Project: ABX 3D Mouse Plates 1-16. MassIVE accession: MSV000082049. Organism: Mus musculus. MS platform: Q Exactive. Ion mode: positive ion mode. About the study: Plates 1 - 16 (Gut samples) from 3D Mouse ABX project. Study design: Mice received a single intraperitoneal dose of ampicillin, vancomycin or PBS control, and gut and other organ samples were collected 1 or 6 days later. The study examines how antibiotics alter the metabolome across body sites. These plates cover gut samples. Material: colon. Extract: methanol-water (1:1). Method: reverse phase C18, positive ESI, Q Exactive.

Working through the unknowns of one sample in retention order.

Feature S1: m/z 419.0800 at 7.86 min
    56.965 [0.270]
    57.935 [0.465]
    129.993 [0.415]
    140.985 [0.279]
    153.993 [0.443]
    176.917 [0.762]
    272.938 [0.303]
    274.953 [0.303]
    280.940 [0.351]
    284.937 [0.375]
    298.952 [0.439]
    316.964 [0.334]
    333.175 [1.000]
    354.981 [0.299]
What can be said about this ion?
Likely inorganic or metal-containing ion.

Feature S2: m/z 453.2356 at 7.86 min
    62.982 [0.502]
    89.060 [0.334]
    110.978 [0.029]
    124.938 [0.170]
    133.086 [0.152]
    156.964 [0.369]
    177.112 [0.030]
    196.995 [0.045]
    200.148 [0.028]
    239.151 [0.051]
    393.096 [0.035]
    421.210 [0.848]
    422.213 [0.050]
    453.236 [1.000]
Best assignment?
Precursor loses CH4O to 421.210. Small ions: 133.086 C6H13O3+, 89.060 C4H9O2+. Possible markers: 133.086 (polyethylene glycol unit), 89.060 (polyethylene glycol unit).

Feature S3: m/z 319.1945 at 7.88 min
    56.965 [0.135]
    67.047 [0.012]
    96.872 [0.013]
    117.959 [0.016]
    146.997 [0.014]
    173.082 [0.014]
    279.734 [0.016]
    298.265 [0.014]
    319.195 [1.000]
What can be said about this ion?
Likely calcium adduct ion: CaC18H31O2+. A better scan would help confirm this.

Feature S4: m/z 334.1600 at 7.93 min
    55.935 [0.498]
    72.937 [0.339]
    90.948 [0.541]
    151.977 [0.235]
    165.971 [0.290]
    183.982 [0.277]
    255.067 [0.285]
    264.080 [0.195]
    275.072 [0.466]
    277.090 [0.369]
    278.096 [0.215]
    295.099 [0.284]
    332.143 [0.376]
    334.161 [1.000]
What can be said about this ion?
Likely iron adduct ion: FeC15H33NOCl+.

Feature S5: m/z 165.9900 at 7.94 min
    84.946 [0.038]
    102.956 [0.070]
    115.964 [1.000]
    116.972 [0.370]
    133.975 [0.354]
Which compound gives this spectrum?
Likely inorganic or metal-containing ion.

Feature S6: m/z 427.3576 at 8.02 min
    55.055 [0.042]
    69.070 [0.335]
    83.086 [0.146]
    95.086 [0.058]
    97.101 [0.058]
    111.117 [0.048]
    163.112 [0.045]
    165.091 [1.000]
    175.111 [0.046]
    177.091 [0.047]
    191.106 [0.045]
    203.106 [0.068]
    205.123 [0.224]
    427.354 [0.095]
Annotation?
C29H47O2+; most likely C29H46O2 as [M+H]+. No structure assigned.
Chance of each structure for C29H46O2 [M+H]+: CC(C)=CCCC(C)=CCCC(C)CCCC1(C)CCc2c(C)c(O)c(C)c(C)c2O1: 49% | something else: 51%

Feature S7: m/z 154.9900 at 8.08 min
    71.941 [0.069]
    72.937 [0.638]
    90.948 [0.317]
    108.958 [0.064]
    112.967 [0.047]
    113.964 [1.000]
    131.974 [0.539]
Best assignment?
Likely inorganic or metal-containing ion.

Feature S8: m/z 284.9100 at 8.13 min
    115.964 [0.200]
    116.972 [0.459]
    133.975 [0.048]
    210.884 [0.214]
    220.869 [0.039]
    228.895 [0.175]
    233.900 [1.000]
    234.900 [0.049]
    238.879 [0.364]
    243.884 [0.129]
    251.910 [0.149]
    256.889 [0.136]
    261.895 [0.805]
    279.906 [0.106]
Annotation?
Likely inorganic or metal-containing ion.

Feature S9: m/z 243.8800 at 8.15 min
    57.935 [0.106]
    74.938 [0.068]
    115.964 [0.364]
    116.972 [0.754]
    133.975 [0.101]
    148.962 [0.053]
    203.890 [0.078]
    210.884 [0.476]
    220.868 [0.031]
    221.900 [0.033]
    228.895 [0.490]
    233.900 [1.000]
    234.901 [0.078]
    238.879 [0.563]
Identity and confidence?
Likely inorganic or metal-containing ion.

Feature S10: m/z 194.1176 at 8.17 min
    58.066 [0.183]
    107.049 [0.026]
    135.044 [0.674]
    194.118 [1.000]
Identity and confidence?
[M]+ of C11H16NO2; best candidate, uncertain: (4-carboxyphenyl)methyl-trimethylazanium, C[N+](C)(C)Cc1ccc(C(=O)O)cc1.
Chance of each structure for C11H16NO2 [M]+: (4-carboxyphenyl)methyl-trimethylazanium, C[N+](C)(C)Cc1ccc(C(=O)O)cc1: 57% | (3-carboxyphenyl)methyl-trimethylazanium, C[N+](C)(C)Cc1cccc(C(=O)O)c1: 6% | something else: 37%

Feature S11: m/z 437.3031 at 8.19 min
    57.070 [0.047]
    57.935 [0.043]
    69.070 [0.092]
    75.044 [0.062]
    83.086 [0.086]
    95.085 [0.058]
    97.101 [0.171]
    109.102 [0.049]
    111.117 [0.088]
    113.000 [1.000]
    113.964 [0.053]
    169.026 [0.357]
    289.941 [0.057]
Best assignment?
C22H46O6P+; most likely C22H45O6P as [M+H]+. No structure assigned.
Chance of each structure for C22H45O6P [M+H]+: CCCCCCCCC=CCCCCCCCCOCC(O)COP(=O)(O)OC (in silico): 18% | something else: 82%

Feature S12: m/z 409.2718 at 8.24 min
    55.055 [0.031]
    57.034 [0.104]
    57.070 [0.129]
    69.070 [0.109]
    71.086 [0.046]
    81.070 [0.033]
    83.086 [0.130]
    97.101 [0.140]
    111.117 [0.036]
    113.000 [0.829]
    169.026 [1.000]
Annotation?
C20H42O6P+; most likely C20H41O6P as [M+H]+. No structure assigned.
Chance of each structure for C20H41O6P [M+H]+: CCCCCCCCCCCCCCCC1OCC(COP(=O)(O)OC)O1 (in silico): 19% | something else: 81%

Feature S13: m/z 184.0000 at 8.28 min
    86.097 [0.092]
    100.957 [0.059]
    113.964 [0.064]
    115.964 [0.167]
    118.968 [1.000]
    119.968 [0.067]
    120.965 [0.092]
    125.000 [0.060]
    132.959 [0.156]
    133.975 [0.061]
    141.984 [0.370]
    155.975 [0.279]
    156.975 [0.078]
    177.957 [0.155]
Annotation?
Likely inorganic or metal-containing ion.

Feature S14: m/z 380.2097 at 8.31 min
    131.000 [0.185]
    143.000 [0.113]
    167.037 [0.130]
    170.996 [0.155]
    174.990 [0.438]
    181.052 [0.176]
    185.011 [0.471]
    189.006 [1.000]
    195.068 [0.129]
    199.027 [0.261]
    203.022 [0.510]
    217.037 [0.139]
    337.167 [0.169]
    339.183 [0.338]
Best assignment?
Likely metal adduct ion.

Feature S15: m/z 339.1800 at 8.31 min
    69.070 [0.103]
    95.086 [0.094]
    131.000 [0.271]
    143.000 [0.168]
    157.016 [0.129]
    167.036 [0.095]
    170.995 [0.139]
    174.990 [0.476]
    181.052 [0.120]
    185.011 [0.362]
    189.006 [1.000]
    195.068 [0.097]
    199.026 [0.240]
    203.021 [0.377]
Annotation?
Likely metal adduct ion.

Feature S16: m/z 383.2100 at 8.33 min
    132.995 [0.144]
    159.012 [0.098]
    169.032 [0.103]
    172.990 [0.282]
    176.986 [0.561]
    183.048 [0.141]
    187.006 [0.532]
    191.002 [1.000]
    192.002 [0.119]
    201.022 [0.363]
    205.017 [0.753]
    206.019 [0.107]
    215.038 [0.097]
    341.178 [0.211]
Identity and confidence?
Ranked ion formulas (unconfirmed): C17H35O7S+ (79% of fragment height). Top candidate: [M+H]+ of C17H34O7S.

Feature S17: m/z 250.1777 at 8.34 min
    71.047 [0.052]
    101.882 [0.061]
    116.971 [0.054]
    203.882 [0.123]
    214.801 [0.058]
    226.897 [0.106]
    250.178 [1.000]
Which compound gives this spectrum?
Composition C13H25NNaO2+; not identified further. Another ion of the same compound would help confirm this.

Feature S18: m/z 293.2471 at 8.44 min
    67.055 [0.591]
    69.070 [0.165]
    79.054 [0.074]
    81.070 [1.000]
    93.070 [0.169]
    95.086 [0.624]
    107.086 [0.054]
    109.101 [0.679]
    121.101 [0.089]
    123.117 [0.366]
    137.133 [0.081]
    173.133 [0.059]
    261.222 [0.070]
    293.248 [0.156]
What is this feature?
Tentatively the lipid FA 18:3 methyl ester (C19H32O2, [M+H]+).

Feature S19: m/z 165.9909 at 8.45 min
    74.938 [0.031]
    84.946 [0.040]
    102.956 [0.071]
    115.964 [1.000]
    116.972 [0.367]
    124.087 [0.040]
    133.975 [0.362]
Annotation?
Likely inorganic or metal-containing ion.

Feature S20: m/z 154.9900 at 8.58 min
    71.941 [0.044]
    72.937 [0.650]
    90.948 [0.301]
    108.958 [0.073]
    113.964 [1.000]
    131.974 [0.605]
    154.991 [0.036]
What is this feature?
Likely inorganic or metal-containing ion.

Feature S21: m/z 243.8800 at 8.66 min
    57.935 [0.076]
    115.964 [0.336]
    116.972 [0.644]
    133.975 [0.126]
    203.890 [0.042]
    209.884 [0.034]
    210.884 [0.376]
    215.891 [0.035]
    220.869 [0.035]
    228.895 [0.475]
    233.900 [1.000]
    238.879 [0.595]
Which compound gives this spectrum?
Likely inorganic or metal-containing ion.

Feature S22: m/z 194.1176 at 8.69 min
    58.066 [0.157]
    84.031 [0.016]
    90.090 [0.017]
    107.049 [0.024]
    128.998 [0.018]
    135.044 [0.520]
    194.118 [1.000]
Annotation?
[M]+ of C11H16NO2; best candidate, uncertain: (4-carboxyphenyl)methyl-trimethylazanium, C[N+](C)(C)Cc1ccc(C(=O)O)cc1.
Chance of each structure for C11H16NO2 [M]+: (4-carboxyphenyl)methyl-trimethylazanium, C[N+](C)(C)Cc1ccc(C(=O)O)cc1: 58% | (3-carboxyphenyl)methyl-trimethylazanium, C[N+](C)(C)Cc1cccc(C(=O)O)c1: 6% | something else: 36%

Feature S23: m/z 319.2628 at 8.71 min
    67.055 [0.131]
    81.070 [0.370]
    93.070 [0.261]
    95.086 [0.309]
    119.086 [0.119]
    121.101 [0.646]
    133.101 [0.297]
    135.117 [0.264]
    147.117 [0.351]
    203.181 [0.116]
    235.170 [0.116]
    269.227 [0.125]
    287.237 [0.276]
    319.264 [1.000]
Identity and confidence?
Tentatively the lipid FA 20:4 methyl ester (C21H34O2, [M+H]+).

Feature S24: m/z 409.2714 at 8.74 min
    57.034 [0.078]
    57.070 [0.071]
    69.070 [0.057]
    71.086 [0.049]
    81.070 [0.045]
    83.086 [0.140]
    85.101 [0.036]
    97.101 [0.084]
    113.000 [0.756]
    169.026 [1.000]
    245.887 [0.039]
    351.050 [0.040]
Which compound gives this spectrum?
C20H42O6P+; most likely C20H41O6P as [M+H]+. No structure assigned.
Chance of each structure for C20H41O6P [M+H]+: CCCCCCCCCCCCCCCC1OCC(COP(=O)(O)OC)O1 (in silico): 19% | something else: 81%

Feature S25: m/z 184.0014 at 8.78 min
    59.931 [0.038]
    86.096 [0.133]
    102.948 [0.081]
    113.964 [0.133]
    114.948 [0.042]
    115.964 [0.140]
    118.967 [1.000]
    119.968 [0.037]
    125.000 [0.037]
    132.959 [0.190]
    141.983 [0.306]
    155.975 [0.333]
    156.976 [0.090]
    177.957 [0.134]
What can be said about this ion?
Likely inorganic or metal-containing ion.

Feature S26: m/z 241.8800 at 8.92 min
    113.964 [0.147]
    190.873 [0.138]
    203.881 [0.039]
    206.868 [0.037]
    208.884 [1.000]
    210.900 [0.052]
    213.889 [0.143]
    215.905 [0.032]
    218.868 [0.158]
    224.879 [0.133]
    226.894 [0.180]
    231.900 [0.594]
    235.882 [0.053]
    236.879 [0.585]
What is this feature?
Likely inorganic or metal-containing ion.

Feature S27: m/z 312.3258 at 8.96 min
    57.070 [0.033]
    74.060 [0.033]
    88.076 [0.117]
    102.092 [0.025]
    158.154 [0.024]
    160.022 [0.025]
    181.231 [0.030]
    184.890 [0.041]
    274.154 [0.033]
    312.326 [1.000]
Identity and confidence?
C20H42NO+; most likely C20H41NO as [M+H]+. No structure assigned.
Chance of each structure for C20H41NO [M+H]+: 4-hexadecylmorpholine, CCCCCCCCCCCCCCCCN1CCOCC1: 30% | Icosanamide, CCCCCCCCCCCCCCCCCCCC(N)=O: 23% | N-octyldodecanamide, CCCCCCCCCCCC(=O)NCCCCCCCC: 3% | something else: 44%

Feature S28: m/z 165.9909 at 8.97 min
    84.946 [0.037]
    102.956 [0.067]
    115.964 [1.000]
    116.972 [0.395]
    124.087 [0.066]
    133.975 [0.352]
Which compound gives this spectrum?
Likely inorganic or metal-containing ion.

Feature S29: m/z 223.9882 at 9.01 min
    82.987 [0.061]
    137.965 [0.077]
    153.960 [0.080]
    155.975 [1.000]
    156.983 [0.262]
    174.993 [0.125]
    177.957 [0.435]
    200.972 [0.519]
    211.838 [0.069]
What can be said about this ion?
Likely inorganic or metal-containing ion.
